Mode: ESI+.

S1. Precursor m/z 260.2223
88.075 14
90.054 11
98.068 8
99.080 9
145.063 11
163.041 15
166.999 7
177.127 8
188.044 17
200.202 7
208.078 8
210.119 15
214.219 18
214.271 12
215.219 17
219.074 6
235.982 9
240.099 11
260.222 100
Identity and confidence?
The ion is C14H30NO3+. A better scan would help confirm this. Elutes at 2.9 min.

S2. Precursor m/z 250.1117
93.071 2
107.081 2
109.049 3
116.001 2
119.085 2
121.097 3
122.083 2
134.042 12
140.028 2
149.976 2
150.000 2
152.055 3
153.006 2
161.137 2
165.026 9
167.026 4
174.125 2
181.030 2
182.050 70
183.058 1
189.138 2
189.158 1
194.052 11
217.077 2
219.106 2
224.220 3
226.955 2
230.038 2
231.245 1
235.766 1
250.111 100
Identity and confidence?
Ion formula probably C11H16N5S+. A better scan would help confirm this. Estimated probability 0.67. Elutes at 3.0 min.
Peaks: 109.049 C4H5N4+ (C7H11NS lost) | 182.050 C6H8N5S+ (C5H8 lost) | 250.111 C11H16N5S+ precursor
Chance of each structure for C11H15N5S [M+H]+: 26% N-(3-methylbut-2-enyl)-2-methylsulfanyl-7H-purin-6-amine, CSc1nc(NCC=C(C)C)c2[nH]cnc2n1 | 74% something else

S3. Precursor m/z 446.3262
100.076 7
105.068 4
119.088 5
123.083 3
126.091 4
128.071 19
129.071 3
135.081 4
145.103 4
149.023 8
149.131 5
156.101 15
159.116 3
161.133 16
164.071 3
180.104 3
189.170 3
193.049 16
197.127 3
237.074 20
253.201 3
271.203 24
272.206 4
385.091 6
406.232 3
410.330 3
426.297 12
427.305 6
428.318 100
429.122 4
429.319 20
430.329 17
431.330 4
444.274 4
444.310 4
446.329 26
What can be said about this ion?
The ion is C27H44NO4+. Elutes at 3.0 min.

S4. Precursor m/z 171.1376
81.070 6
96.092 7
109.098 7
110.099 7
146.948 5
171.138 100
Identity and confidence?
Ion C10H19O2+, likely [M+H]+ of C10H18O2; structure open. Elutes at 3.3 min.

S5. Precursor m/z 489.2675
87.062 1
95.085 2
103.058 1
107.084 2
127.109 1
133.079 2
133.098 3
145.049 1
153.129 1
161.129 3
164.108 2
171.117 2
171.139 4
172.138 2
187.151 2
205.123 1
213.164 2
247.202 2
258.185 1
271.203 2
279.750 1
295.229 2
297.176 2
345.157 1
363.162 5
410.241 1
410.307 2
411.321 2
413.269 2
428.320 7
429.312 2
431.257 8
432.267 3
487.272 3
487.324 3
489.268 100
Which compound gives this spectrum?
Ion formula probably C22H42NaO10+. A better scan would help confirm this. Elutes at 3.3 min.

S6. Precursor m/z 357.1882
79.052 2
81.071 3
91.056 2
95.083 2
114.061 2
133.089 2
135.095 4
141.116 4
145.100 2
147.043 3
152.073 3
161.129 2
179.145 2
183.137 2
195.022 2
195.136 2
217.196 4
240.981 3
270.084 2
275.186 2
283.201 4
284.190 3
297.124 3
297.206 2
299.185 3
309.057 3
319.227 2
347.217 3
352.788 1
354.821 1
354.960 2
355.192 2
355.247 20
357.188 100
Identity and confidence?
Mass differences fit C6H10O5 to 195.136. By mass alone: 145.100 C11H13+. Elutes at 3.3 min.

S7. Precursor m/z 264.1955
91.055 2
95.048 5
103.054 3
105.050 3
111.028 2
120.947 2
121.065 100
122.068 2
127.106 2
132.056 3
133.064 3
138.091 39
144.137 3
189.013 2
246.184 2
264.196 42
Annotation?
Likely N-[2-(4-hydroxyphenyl)ethyl]octanamide, CCCCCCCC(=O)NCCc1ccc(O)cc1 (C16H25NO2, [M+H]+). Likely class: Phenols. Estimated probability 0.90. Elutes at 3.3 min.
Peaks: 121.065 C8H9O+ (C8H17NO lost) | 138.091 C8H12NO+ (C8H14O lost) | 264.196 C16H26NO2+ precursor
Chance of each structure for C16H25NO2 [M+H]+: 90% N-[2-(4-hydroxyphenyl)ethyl]octanamide, CCCCCCCC(=O)NCCc1ccc(O)cc1 | 10% something else

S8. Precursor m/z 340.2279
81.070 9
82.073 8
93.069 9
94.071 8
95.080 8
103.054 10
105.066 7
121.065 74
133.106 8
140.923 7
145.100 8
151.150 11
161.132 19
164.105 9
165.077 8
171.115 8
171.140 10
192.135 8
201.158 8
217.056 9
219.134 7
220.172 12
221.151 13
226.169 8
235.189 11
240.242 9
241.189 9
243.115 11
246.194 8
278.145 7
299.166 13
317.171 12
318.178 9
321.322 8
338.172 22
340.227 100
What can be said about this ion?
By mass alone: 161.132 C12H17+, 145.100 C11H13+, 121.065 C8H9O+, 103.054 C8H7+, 93.069 C7H9+, 81.070 C6H9+. Elutes at 3.4 min.

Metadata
Species: Homo sapiens
Instrument: maXis
Material: feces (swab extract)
Extract: 90% ethanol-water
Data set: AMG Veg 500 09222016
